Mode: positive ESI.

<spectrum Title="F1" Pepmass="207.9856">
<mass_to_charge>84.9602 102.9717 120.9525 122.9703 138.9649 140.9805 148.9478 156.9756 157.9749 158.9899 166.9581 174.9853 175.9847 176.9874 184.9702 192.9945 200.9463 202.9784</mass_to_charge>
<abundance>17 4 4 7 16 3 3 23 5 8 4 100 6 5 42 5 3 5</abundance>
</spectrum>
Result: Reads as inorganic or metal-containing ion. (p = 0.80). RT 4.0 min.

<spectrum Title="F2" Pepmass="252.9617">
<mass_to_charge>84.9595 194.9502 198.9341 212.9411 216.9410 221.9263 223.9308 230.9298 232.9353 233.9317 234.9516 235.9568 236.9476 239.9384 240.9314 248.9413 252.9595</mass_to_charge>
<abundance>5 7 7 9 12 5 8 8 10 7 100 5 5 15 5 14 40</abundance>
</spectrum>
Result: Reads as inorganic or metal-containing ion. (p = 0.80). RT 4.0 min.

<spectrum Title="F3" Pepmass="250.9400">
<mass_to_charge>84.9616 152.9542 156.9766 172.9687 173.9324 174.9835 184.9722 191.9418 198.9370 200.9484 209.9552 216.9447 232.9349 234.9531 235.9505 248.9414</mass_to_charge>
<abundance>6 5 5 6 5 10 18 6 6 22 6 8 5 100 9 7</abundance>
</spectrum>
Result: Reads as inorganic or metal-containing ion. (p = 0.80). RT 4.0 min.

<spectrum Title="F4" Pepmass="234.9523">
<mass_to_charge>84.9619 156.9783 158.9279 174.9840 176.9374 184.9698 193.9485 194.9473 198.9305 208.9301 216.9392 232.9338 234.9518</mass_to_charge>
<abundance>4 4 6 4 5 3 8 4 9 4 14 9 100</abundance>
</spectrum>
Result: Reads as inorganic or metal-containing ion. (p = 0.80). RT 4.0 min.

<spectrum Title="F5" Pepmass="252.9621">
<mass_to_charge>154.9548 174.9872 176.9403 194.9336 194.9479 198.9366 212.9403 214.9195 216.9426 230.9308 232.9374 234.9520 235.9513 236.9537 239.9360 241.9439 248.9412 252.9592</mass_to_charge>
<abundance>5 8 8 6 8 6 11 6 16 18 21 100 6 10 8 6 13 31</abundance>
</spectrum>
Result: Reads as inorganic or metal-containing ion. (p = 0.80). RT 4.1 min.

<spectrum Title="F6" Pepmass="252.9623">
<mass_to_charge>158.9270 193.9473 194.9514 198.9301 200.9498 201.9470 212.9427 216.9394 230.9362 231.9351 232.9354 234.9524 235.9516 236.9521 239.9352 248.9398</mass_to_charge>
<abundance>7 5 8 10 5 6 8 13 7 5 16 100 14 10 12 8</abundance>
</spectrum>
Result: Reads as inorganic or metal-containing ion. (p = 0.80). RT 4.1 min.

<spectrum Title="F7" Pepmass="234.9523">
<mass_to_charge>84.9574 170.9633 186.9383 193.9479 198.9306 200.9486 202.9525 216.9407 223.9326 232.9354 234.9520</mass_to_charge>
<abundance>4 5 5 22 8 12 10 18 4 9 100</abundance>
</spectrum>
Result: Reads as inorganic or metal-containing ion. A better scan would help confirm this. (p = 0.78). RT 4.2 min.

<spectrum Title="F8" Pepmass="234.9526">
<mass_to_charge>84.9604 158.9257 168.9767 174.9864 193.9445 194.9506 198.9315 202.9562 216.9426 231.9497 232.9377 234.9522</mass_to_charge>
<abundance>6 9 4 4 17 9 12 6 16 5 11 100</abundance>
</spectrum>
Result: Reads as inorganic or metal-containing ion. (p = 0.80). RT 4.2 min.

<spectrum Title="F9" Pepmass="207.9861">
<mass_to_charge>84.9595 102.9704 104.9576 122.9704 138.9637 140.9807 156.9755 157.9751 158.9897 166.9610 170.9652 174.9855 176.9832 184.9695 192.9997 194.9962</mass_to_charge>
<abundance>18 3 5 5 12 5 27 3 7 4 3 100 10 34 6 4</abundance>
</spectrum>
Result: Reads as inorganic or metal-containing ion. (p = 0.80). RT 4.2 min.

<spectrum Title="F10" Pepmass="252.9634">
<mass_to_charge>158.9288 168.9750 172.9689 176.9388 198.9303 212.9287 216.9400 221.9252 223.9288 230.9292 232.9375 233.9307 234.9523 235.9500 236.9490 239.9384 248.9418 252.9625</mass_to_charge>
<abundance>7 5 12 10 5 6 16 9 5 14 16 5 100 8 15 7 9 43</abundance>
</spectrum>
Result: Reads as inorganic or metal-containing ion. (p = 0.80). RT 4.2 min.

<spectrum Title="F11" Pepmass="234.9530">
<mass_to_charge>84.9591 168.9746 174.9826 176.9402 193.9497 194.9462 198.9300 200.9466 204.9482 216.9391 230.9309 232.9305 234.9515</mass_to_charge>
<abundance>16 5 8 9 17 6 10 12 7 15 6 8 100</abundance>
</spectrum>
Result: Reads as inorganic or metal-containing ion. (p = 0.80). RT 4.3 min.

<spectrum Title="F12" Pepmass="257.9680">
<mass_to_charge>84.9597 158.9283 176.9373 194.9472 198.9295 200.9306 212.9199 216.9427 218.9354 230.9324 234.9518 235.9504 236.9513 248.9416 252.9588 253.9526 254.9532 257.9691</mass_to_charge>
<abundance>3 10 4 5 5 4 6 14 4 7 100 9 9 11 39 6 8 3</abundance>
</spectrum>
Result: Reads as inorganic or metal-containing ion. (p = 0.80). RT 4.3 min.

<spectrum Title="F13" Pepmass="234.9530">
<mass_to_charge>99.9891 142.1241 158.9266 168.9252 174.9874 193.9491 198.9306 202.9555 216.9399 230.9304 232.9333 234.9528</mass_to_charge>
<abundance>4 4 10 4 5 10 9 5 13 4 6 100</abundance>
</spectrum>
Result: Reads as inorganic or metal-containing ion. (p = 0.80). RT 4.3 min.

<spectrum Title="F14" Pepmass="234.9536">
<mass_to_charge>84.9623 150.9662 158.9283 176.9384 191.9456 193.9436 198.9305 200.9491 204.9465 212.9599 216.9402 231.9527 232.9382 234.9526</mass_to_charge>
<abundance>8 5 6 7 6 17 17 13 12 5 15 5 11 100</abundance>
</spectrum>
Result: Reads as inorganic or metal-containing ion. (p = 0.80). RT 4.4 min.

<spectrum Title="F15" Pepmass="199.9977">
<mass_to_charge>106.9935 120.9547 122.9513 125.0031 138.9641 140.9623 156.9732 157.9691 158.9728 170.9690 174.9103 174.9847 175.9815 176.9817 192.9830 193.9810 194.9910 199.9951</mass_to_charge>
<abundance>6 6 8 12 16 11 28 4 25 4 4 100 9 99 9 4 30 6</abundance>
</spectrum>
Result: Reads as inorganic or metal-containing ion. (p = 0.80). RT 4.4 min.

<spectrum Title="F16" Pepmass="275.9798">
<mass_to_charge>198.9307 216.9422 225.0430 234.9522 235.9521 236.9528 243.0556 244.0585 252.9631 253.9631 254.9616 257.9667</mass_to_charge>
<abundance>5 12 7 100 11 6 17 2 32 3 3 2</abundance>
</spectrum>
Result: Reads as inorganic or metal-containing ion. (p = 0.80). RT 4.4 min.

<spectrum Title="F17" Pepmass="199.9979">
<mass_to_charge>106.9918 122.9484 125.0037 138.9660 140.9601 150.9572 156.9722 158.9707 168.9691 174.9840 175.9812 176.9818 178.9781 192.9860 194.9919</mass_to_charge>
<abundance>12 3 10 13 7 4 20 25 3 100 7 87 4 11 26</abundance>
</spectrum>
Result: Reads as inorganic or metal-containing ion. (p = 0.80). RT 4.4 min.

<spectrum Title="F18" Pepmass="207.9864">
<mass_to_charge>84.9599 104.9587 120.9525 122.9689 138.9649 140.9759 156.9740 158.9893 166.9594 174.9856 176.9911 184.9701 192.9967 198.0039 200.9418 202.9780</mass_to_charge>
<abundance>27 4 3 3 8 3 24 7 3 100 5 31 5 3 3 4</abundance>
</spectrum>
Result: Reads as inorganic or metal-containing ion. (p = 0.80). RT 4.4 min.

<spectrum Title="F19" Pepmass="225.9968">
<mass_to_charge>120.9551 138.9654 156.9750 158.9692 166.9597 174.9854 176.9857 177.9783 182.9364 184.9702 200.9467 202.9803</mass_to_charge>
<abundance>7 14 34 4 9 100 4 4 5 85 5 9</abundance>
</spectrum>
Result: Reads as inorganic or metal-containing ion. (p = 0.80). RT 4.5 min.

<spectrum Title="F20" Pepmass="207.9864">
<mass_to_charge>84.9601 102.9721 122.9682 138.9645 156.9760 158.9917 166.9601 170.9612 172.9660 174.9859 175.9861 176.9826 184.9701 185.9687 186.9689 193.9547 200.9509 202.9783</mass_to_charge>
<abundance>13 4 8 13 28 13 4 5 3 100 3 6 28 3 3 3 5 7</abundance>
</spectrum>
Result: Reads as inorganic or metal-containing ion. (p = 0.80). RT 4.5 min.

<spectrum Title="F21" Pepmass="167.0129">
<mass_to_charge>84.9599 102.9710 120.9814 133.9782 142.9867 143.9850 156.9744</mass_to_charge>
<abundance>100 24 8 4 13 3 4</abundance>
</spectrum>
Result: Reads as inorganic or metal-containing ion. (p = 0.80). RT 4.6 min.

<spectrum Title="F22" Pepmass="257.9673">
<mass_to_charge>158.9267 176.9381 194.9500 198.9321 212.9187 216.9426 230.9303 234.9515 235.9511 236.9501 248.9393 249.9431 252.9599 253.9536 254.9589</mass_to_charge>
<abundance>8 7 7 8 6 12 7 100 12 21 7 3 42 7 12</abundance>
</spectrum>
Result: Reads as inorganic or metal-containing ion. (p = 0.80). RT 4.8 min.

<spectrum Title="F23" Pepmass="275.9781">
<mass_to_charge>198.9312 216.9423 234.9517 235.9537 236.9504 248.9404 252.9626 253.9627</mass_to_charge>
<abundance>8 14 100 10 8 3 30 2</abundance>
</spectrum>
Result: Reads as inorganic or metal-containing ion. (p = 0.80). RT 4.9 min.

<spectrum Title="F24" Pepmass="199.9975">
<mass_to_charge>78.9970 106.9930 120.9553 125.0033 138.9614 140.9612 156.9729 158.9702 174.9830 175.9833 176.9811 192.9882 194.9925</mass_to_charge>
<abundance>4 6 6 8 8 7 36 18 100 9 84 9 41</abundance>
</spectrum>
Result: Reads as inorganic or metal-containing ion. (p = 0.80). RT 4.9 min.

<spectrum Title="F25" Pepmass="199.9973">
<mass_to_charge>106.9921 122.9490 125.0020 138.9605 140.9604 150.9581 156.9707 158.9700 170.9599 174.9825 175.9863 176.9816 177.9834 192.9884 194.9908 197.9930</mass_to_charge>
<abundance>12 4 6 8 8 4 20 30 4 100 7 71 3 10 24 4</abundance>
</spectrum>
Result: Reads as inorganic or metal-containing ion. (p = 0.80). RT 5.0 min.

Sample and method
Source: Mus musculus
MS platform: impact
Preparation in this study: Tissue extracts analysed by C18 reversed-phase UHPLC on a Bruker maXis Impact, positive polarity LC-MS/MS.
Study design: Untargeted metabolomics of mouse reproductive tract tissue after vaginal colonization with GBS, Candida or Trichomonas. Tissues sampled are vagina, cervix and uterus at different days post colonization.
Material: vagina
Method: C18 RP-UHPLC positive maXis Impact
Treatment: GBS colonization
